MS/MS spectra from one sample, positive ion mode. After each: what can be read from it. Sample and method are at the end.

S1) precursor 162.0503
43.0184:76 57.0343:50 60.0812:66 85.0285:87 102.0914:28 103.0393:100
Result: No confident match or formula.

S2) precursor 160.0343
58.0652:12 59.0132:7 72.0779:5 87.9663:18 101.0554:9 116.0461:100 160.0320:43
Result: Fragments with one fitting formula: 59.0132 C2H3O2+.

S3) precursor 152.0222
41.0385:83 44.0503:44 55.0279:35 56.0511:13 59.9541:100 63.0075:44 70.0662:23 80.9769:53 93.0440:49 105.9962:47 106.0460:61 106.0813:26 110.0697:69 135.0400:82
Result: Unknown.

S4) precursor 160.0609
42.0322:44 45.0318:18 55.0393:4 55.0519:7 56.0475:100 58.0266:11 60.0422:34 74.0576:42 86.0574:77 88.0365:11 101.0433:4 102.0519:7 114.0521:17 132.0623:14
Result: Best ion formula, uncertain: C6H10NO4+. The call may need more than this one scan.

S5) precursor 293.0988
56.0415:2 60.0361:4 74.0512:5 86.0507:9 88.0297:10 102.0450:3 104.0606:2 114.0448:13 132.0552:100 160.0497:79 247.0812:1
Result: Fragments with one fitting formula: 160.0497 C8H6N3O+, 132.0552 C7H6N3+.

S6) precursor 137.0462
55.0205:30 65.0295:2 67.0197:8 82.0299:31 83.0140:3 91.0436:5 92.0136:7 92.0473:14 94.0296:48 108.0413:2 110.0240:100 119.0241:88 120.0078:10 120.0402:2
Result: Best ion formula, uncertain: C5H5N4O+.

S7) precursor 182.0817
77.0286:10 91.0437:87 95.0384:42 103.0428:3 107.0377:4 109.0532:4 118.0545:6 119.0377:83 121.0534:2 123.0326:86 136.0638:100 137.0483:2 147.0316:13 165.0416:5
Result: The ion is C9H12NO3+. Much of the strong signal is not assigned to this ion.

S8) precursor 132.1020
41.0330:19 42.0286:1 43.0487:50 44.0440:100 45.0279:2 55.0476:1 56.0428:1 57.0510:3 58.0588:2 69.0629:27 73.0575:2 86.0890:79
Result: The ion is C6H14NO2+. Much of the strong signal is not assigned to this ion.

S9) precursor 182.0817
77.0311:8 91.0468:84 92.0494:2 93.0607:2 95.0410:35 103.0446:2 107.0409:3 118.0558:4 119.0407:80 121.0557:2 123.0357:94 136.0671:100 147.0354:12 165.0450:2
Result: The ion is C9H12NO3+. Much of the strong signal is not assigned to this ion.

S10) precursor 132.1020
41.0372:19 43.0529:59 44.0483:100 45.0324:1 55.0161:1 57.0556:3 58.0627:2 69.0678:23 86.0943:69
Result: The ion is C6H14NO2+. A better scan would help confirm this.

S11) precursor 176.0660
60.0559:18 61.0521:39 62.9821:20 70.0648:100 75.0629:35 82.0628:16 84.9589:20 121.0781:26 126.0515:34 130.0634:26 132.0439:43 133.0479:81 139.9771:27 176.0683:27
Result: Fragments with one fitting formula: 70.0648 C4H8N+.

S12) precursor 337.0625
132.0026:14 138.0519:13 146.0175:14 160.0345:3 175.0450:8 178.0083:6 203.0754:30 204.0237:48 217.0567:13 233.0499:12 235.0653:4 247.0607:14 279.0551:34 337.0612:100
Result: Candidate ion formulas, none certain: C16H14N2NaO3S+ (83% of fragment height).

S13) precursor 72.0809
42.0103:2 42.0341:44[C2H4N+ loss of C2H6] 44.0496:6[C2H6N+ loss of C2H4] 45.0222:2 55.0546:57[C4H7+ loss of NH3] 56.0496:39[C3H6N+ loss of CH4] 57.0577:100 62.0048:1 72.0815:8[C4H10N+ precursor]
Result: C4H10N+; most likely C4H9N as [M+H]+. No structure assigned. (p = 0.97).

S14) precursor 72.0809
42.0342:48[C2H4N+ loss of C2H6] 44.0501:13[C2H6N+ loss of C2H4] 55.0545:57[C4H7+ loss of NH3] 55.9575:2 56.0498:35[C3H6N+ loss of CH4] 57.0576:100 72.0815:12[C4H10N+ precursor]
Result: C4H10N+; most likely C4H9N as [M+H]+. No structure assigned. (p = 0.97).

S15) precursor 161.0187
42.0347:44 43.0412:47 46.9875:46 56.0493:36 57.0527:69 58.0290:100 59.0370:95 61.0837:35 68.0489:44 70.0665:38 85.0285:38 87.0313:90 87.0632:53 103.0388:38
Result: Fragments with one fitting formula: 58.0290 C2H4NO+.

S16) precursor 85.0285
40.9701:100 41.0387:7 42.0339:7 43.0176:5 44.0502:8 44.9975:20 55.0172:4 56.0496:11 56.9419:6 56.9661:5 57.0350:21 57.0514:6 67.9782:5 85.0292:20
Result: Best ion formula, uncertain: C4H5O2+. The call may need more than this one scan. Much of the strong signal is not assigned to this ion.

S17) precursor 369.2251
70.0653:25[C4H8N+] 84.0809:12[C5H10N+] 95.0847:7[C7H11+] 110.0720:24 112.0862:16[C5H10N3+] 147.1162:15[C11H15+] 157.1084:39[C6H13N4O+] 161.1329:9[C12H17+] 213.1232:42[C10H17N2O3+] 254.1612:29[C11H20N5O2+] 272.1713:11[C11H22N5O3+ loss of C5H7NO] 351.2139:13[C16H27N6O3+ loss of H2O] 352.1993:18 369.2240:100[C16H29N6O4+ precursor]
Result: [M+H]+ of C16H28N6O4; probably H-arg-pro-pro-oh sulfate salt, NC(N)=NCCCC(N)C(=O)N1CCCC1C(=O)N1CCCC1C(=O)O or a near isomer. Class: Polypeptides. (p = 0.73).
Structure candidates for C16H28N6O4 [M+H]+, most likely first: H-arg-pro-pro-oh sulfate salt, NC(N)=NCCCC(N)C(=O)N1CCCC1C(=O)N1CCCC1C(=O)O 0.73 | something else 0.27

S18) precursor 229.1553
58.0654:12[C3H8N+] 59.0728:4 60.0812:15[C3H10N+ protonated trimethylamine] 70.0652:54[C4H8N+ pyrrolinium (proline/pyrrolidine immonium)] 96.0804:2 98.0613:1 98.0963:1 114.0547:8[C5H8NO2+] 114.0901:3 116.0707:2 124.0756:6[C7H10NO+] 142.0859:57[C7H12NO2+ loss of C4H9NO] 170.0801:2 229.1545:100[C11H21N2O3+ precursor]
Result: Likely Tmap, CC(C(=O)N1CCCC1C(=O)[O-])[N+](C)(C)C (C11H21N2O3, [M]+). Class: Carboxylic acids and derivatives. (p = 0.70).
Structure candidates for C11H20N2O3 [M]+, most likely first: Tmap, CC(C(=O)N1CCCC1C(=O)[O-])[N+](C)(C)C 0.70 | something else 0.30

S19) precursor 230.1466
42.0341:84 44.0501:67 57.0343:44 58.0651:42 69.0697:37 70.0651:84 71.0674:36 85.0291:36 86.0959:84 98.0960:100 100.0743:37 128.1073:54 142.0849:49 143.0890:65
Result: Fragments with one fitting formula: 86.0959 C5H12N+, 58.0651 C3H8N+, 44.0501 C2H6N+.

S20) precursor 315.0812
132.0668:1 137.1052:1[C6H14N2Na+] 138.0523:1[C5H9NNaO2+] 143.0315:3[C4H8NaO4+] 154.0828:2[C6H13NNaO2+] 182.0422:17[C6H9NNaO4+] 196.0951:3[C8H15NNaO3+] 201.0598:1[C5H13O8+] 202.0671:1 236.1215:1 239.0638:2[C8H12N2NaO5+ loss of C2H4O3] 256.0640:1 257.0742:11[C8H14N2NaO6+ loss of C2H2O2] 315.0796:100[C10H16N2NaO8+ precursor]
Result: Likely EDTA, O=C(O)CN(CCN(CC(=O)O)CC(=O)O)CC(=O)O (C10H16N2O8, [M+Na]+). Class: Carboxylic acids and derivatives. (p = 0.89).
Structure candidates for C10H16N2O8 [M+Na]+, most likely first: EDTA, O=C(O)CN(CCN(CC(=O)O)CC(=O)O)CC(=O)O 0.89 | something else 0.11

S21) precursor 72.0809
42.0346:44[C2H4N+ loss of C2H6] 44.0500:9[C2H6N+ loss of C2H4] 44.9793:1 53.0392:7 55.0547:58[C4H7+ loss of NH3] 55.9577:7 56.0500:59[C3H6N+ loss of CH4] 57.0578:100 70.0659:3 72.0807:13[C4H10N+ precursor]
Result: C4H10N+; most likely C4H9N as [M+H]+. No structure assigned. (p = 0.97).

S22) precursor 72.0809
41.0380:2 42.0341:59[C2H4N+ loss of C2H6] 43.0172:1 43.9712:2 44.0499:5[C2H6N+ loss of C2H4] 53.0394:4 55.0545:40[C4H7+ loss of NH3] 56.0131:2 56.0500:46[C3H6N+ loss of CH4] 57.0576:100 70.0653:1 72.0809:17[C4H10N+ precursor]
Result: C4H10N+; most likely C4H9N as [M+H]+. No structure assigned. (p = 0.97).

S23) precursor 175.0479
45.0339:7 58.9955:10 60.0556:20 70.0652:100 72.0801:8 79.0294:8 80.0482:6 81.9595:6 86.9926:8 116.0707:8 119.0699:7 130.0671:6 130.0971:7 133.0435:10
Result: Fragments with one fitting formula: 79.0294 C4H3N2+, 45.0339 C2H5O+.

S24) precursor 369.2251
70.0650:33[C4H8N+] 109.1012:14[C8H13+] 112.0863:32[C5H10N3+] 135.1175:11[C10H15+] 147.1164:13[C11H15+] 157.1083:46[C6H13N4O+] 161.1328:15[C12H17+] 213.1233:48[C10H17N2O3+] 254.1607:43[C11H20N5O2+] 272.1698:11 310.1768:12[C15H24N3O4+ loss of CH5N3] 351.2129:17[C16H27N6O3+ loss of H2O] 352.1971:26[C16H26N5O4+ loss of NH3] 369.2248:100[C16H29N6O4+ precursor]
Result: [M+H]+ of C16H28N6O4; probably H-arg-pro-pro-oh sulfate salt, NC(N)=NCCCC(N)C(=O)N1CCCC1C(=O)N1CCCC1C(=O)O or a near isomer. Class: Polypeptides. (p = 0.74).
Structure candidates for C16H28N6O4 [M+H]+, most likely first: H-arg-pro-pro-oh sulfate salt, NC(N)=NCCCC(N)C(=O)N1CCCC1C(=O)N1CCCC1C(=O)O 0.74 | something else 0.26

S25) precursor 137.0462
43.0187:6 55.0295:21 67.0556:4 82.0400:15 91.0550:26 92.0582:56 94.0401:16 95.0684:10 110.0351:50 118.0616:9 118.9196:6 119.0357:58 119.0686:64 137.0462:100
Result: C5H5N4O+; most likely C5H4N4O as [M+H]+. No structure assigned.

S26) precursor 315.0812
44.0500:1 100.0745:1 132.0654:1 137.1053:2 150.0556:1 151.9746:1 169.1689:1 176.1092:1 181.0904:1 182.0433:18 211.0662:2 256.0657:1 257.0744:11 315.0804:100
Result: Best ion formula, uncertain: C10H16N2NaO8+.

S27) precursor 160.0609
42.0339:42[C2H4N+] 45.0338:18[C2H5O+] 56.0497:75[C3H6N+] 58.0286:9[C2H4NO+] 60.0447:40[C2H6NO+] 74.0598:52[C3H8NO+ loss of C3H2O3] 86.0597:87[C4H8NO+ loss of C2H2O3] 88.0386:16[C3H6NO2+ loss of C3H4O2] 98.0964:100 101.0476:7 114.0558:15 115.0545:11 132.0667:24 142.0634:5
Result: C6H10NO4+; most likely C6H9NO4 as [M+H]+. No structure assigned. Class: Carboxylic acids and derivatives. (p = 0.93).
Structure candidates, most likely first: 2-(2-oxomorpholin-4-yl)acetic acid, O=C(O)CN1CCOC(=O)C1 as [M+H]+ 0.32 | N-(2-hydroxyethyl)iminodiacetic acid, O=C(O)CN(CCO)CC(=O)O as [M+H-H2O]+ 0.23 | 4-(2-hydroxyethyl)morpholine-2,5-dione, O=C1CN(CCO)C(=O)CO1 as [M+H]+ 0.07 | something else 0.38

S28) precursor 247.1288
72.0814:100[C4H10N+] 84.0445:53[C4H6NO+] 86.0980:7 88.0390:3 102.0559:4 104.0704:3 118.0867:12[C5H12NO2+] 130.0499:11[C5H8NO3+] 132.0650:9[C5H10NO3+] 156.0804:5 156.1022:6[C8H14NO2+ loss of C2H5NO3] 160.0749:8 184.0961:15[C9H14NO3+ loss of CH5NO2] 230.1030:4
Result: Tentatively gamma-glutamylvaline, CC(C)C(NC(=O)CCC(N)C(=O)O)C(=O)O (C10H18N2O5, [M+H]+). Class: Carboxylic acids and derivatives. (p = 0.67).
Structure candidates for C10H18N2O5 [M+H]+, most likely first: gamma-glutamylvaline, CC(C)C(NC(=O)CCC(N)C(=O)O)C(=O)O 0.67 | 2-amino-5-[[(1S)-1-carboxybutyl]amino]-5-oxopentanoic acid, CCCC(NC(=O)CCC(N)C(=O)O)C(=O)O 0.04 | something else 0.29

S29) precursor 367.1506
144.0808:32[C10H10N+] 156.0806:27[C11H10N+] 170.0598:13[C11H8NO+] 184.0759:17[C12H10NO+] 188.0704:37[C11H10NO2+] 202.0857:35[C12H12NO2+] 229.0973:48[C13H13N2O2+] 230.0813:100[C13H12NO3+] 247.1072:28[C13H15N2O3+] 258.1115:23[C15H16NO3+] 284.0919:14[C16H14NO4+ loss of CH9NO3] 314.1016:15[C17H16NO5+ loss of 2 H2O + NH3] 332.1127:35[C17H18NO6+ loss of H2O + NH3] 350.1233:15[C17H20NO7+ loss of NH3]
Result: [M+H]+ of C17H22N2O7; probably 1-beta-D-Glucopyranosyl-L-tryptophan, NC(Cc1cn(C2OC(CO)C(O)C(O)C2O)c2ccccc12)C(=O)O or a near isomer. (p = 0.75).
Structure candidates for C17H22N2O7 [M+H]+, most likely first: Tryptophan 2-C-mannoside, NC(Cc1c(C2OC(CO)C(O)C(O)C2O)[nH]c2ccccc12)C(=O)O 0.30 | O=C(O)C1Cc2c([nH]c3ccccc23)C(C(O)C(O)C(O)C(O)CO)N1 0.12 | 1-beta-D-Glucopyranosyl-L-tryptophan, NC(Cc1cn(C2OC(CO)C(O)C(O)C2O)c2ccccc12)C(=O)O 0.10 | something else 0.48

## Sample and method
Species: Homo sapiens
Mass spectrometer: 6545 Q-TOF LC/MS
Study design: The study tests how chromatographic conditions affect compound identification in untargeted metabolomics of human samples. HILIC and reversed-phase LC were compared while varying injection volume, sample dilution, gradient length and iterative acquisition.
Dose: 40 uL injection
Dataset: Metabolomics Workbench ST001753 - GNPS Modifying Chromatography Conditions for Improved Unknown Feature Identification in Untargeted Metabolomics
Tags: GNPS
